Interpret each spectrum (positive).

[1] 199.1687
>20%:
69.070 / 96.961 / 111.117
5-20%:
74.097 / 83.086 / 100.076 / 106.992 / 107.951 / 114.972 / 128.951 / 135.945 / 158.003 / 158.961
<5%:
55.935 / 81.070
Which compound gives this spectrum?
Best ion formula, uncertain: C12H23O2+. This scan alone may not settle the call. RT = 7.2 min.
Annotated peaks: 69.070 C5H9+; 83.086 C6H11+; 111.117 C8H15+ loss of C4H8O2

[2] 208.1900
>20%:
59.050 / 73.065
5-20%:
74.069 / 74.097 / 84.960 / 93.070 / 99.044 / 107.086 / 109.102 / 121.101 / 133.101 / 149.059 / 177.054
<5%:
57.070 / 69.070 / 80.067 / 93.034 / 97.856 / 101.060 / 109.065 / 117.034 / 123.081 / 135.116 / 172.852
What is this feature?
Ion C10H26NO3+, likely [M+NH4]+ of C10H22O3; structure open. RT = 7.2 min.
Annotated peaks: 59.050 C3H7O+; 73.065 C4H9O+; 93.070 C7H9+; 101.060 C5H9O2+; 107.086 C8H11+; 109.102 C8H13+ loss of C2H13NO3

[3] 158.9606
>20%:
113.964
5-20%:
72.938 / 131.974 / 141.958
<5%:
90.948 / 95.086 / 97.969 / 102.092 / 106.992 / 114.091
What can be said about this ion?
Likely inorganic or metal-containing ion. RT = 7.3 min

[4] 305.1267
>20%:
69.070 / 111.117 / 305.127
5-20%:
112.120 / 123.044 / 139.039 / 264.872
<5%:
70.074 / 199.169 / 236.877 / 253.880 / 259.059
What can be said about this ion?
Fragments with one fitting formula: 139.039 C7H7O3+, 123.044 C7H7O2+, 111.117 C8H15+, 69.070 C5H9+. Tentative formulas, best first: C11H21N4O4S+, score 0.09. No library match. RT = 7.3 min

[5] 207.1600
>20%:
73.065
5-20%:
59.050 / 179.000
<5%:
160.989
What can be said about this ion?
Fragments with one fitting formula: 73.065 C4H9O+, 59.050 C3H7O+. No confident formula. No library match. RT = 7.2 min

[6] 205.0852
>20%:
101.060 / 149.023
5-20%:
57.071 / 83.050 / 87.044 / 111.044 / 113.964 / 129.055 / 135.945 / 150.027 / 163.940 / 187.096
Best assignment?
Tentatively Monobutyl phthalate, CCCCOC(=O)c1ccccc1C(=O)O (C12H14O4, [M+H-H2O]+). RT = 7.4 min.
Annotated peaks: 57.071 C4H9+; 83.050 C5H7O+; 87.044 C4H7O2+; 101.060 C5H9O2+; 111.044 C6H7O2+ loss of C6H6O; 129.055 C6H9O3+ loss of C6H4; 149.023 C8H5O3+ loss of C4H8
Ranked candidates for C12H14O4 [M+H-H2O]+: Monobutyl phthalate, CCCCOC(=O)c1ccccc1C(=O)O: 0.60; none of these: 0.40

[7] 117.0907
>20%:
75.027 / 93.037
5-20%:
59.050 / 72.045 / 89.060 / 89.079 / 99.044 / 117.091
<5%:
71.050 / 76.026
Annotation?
Ion C6H13O2+, likely [M+H]+ of C6H12O2; structure open. Much of the strong signal is not assigned to this ion. RT = 7.3 min

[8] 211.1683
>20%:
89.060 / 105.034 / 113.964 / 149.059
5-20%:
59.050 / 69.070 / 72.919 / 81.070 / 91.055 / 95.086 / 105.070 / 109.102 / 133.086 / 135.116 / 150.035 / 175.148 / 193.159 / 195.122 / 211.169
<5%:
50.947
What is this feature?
Ion C13H23O2+, likely [M+H]+ of C13H22O2; structure open. Much of the strong signal is not assigned to this ion. RT = 7.3 min

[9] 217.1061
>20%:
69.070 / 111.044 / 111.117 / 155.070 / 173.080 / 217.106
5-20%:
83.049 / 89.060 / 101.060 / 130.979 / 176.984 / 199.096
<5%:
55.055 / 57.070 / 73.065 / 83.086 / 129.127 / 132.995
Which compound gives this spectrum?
Ion C10H17O5+, likely [M+H]+ of C10H16O5; structure open. RT = 7.2 min.
Annotated peaks: 69.070 C5H9+; 83.049 C5H7O+; 89.060 C4H9O2+; 101.060 C5H9O2+; 111.044 C6H7O2+; 111.117 C8H15+; 155.070 C8H11O3+ loss of C2H6O2; 173.080 C8H13O4+ loss of C2H4O; 199.096 C10H15O4+ loss of H2O; 217.106 C10H17O5+ precursor
Ranked candidates: Lactone G (AA-DEG), O=C1CCCCC(=O)OCCOCCO1 as [M+H]+: 0.30; bis(2-hydroxyethyl) hexanedioate, O=C(CCCCC(=O)OCCO)OCCO as [M+H-H2O]+: 0.10; 6-[2-(2-hydroxyethoxy)ethoxy]-6-oxohexanoic acid, O=C(O)CCCCC(=O)OCCOCCO as [M+H-H2O]+: 0.03; none of these: 0.57

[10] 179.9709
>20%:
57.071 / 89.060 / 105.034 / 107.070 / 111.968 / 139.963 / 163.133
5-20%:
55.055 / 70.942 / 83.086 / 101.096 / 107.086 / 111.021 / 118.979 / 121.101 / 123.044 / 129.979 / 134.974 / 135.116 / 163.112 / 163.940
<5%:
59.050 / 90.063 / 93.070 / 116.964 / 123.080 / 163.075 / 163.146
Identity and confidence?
No confident formula. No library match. RT = 7.1 min

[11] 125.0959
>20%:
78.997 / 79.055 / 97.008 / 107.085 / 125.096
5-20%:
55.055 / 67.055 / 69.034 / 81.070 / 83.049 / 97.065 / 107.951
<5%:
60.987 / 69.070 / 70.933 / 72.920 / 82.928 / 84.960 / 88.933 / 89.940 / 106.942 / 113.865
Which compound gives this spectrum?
Composition C8H13O+; not identified further. This scan alone may not settle the call. RT = 7.2 min.
Annotated peaks: 55.055 C4H7+ loss of C4H6O; 67.055 C5H7+ loss of C3H6O; 69.034 C4H5O+ loss of C4H8; 69.070 C5H9+ loss of C3H4O; 79.055 C6H7+ loss of C2H6O; 81.070 C6H9+ loss of C2H4O; 83.049 C5H7O+ loss of C3H6; 97.065 C6H9O+ loss of C2H4; 107.085 C8H11+ loss of H2O; 125.096 C8H13O+ precursor
Ranked candidates: 4,5,5-trimethylcyclopent-2-en-1-one, CC1C=CC(=O)C1(C)C as [M+H]+: 0.10; gamma-Octanolactone, CCCCC1CCC(=O)O1 as [M+H-H2O]+: 0.10; 4-ethyl-3-methylcyclopent-2-en-1-one, CCC1CC(=O)C=C1C as [M+H]+: 0.06; 2,3-Dimethyl-2-cyclohexen-1-one, CC1=C(C)C(=O)CCC1 as [M+H]+: 0.05; none of these: 0.69

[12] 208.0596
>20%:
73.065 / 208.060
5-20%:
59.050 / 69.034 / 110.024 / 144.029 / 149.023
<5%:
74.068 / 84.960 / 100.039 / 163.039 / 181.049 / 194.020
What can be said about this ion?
Best ion formula, uncertain: C10H10NO4+. RT = 7.4 min

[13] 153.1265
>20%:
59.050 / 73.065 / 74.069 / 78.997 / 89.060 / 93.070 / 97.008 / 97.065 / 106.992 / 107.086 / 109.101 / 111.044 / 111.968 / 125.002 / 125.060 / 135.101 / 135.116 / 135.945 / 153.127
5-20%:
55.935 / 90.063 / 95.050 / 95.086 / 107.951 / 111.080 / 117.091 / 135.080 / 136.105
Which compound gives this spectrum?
Ion C10H17O+, likely [M+H]+ of C10H16O; structure open. Much of the strong signal is not assigned to this ion. RT = 7.1 min

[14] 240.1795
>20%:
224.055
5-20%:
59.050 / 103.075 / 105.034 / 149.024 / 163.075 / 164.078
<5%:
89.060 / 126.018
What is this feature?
Composition C10H26NO5+; not identified further. Much of the strong signal is not assigned to this ion. RT = 7.2 min

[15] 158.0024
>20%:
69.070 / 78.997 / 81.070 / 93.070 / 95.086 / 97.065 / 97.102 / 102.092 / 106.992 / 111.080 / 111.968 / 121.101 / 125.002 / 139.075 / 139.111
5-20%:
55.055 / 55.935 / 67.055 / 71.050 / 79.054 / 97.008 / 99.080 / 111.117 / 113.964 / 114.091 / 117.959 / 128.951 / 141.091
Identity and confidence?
No confident formula. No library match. RT = 7.3 min

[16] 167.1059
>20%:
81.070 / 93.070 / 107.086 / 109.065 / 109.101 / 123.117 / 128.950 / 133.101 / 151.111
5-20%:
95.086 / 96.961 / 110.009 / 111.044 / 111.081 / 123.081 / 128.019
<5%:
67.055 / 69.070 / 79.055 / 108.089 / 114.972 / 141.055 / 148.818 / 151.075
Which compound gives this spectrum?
Ion C10H15O2+, likely [M+H]+ of C10H14O2; structure open. RT = 7.2 min.
Annotated peaks: 67.055 C5H7+; 81.070 C6H9+ loss of C4H6O2; 93.070 C7H9+ loss of C3H6O2; 95.086 C7H11+ loss of C3H4O2; 107.086 C8H11+ loss of C2H4O2; 109.065 C7H9O+ loss of C3H6O; 109.101 C8H13+ loss of C2H2O2; 111.044 C6H7O2+ loss of C4H8; 111.081 C7H11O+ loss of C3H4O; 123.081 C8H11O+ loss of C2H4O; 123.117 C9H15+ loss of CO2
Ranked candidates for C10H14O2 [M+H]+: Nepetalactone, CC1=COC(=O)C2C(C)CCC12: 0.07; Wine lactone, CC1=CC2OC(=O)C(C)C2CC1: 0.04; none of these: 0.89

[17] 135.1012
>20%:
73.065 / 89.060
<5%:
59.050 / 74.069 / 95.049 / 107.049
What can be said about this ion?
Likely 2-(2-Ethoxyethoxy)ethanol, CCOCCOCCO (C6H14O3, [M+H]+). RT = 7.3 min.
Annotated peaks: 59.050 C3H7O+ loss of C3H8O2; 73.065 C4H9O+ (piece *CCOCC); 89.060 C4H9O2+ loss of C2H6O
Ranked candidates for C6H14O3 [M+H]+: 2-(2-Ethoxyethoxy)ethanol, CCOCCOCCO: 0.80; none of these: 0.20

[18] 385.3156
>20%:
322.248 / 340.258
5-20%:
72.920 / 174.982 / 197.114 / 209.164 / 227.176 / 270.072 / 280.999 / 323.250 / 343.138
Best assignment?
Neutral losses: C2H7N to 340.258. Tentative formulas, best first: C20H41N4O3+, score 0.41. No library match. RT = 7.1 min

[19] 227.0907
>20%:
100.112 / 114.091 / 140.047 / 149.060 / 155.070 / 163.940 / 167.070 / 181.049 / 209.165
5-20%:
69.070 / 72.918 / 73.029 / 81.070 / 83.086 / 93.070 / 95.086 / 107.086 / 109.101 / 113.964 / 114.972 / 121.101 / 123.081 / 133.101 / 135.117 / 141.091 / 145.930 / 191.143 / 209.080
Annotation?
Ion C11H15O5+, likely [M+H]+ of C11H14O5; structure open. RT = 7.3 min.
Annotated peaks: 69.070 C5H9+; 73.029 C3H5O2+; 81.070 C6H9+; 83.086 C6H11+; 93.070 C7H9+; 95.086 C7H11+; 107.086 C8H11+; 109.101 C8H13+; 121.101 C9H13+; 123.081 C8H11O+; 140.047 C7H8O3+•; 141.091 C8H13O2+ loss of C3H2O3; 149.060 C9H9O2+ loss of C2H6O3; 155.070 C8H11O3+ loss of C3H4O2; 167.070 C9H11O3+ loss of C2H4O2; 181.049 C9H9O4+ loss of C2H6O; 209.080 C11H13O4+ loss of H2O

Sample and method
The study covers: Bacteria, Fungi
Mass spectrometer: Q Exactive Plus
Study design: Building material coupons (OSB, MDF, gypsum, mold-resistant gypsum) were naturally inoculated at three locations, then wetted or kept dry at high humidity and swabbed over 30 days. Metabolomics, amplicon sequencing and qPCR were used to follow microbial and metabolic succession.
Material: building material coupon swab
Setting: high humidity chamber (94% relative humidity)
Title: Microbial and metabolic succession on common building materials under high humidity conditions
